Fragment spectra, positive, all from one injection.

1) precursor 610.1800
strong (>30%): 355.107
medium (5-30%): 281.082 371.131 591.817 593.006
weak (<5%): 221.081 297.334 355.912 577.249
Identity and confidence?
Reads as siloxane background ion. This scan alone may not settle the call. (p = 0.93). It comes off at 5331 s.

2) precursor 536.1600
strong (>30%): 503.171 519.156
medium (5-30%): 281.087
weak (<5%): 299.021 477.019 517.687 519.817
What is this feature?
Reads as siloxane background ion. This scan alone may not settle the call. (p = 0.93). It comes off at 5338 s.

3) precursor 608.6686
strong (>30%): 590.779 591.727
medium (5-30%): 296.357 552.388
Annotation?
Reads as inorganic or metal-containing ion. (p = 0.80). It comes off at 5336 s.

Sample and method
Source: Homo sapiens
Instrument: LTQ Orbitrap Velos
This injection: material: primary lung fibroblasts; treatment: mock infection (control); time: 0 h; method: lipidomics LC-MS/MS, HSST3 column, positive mode
Data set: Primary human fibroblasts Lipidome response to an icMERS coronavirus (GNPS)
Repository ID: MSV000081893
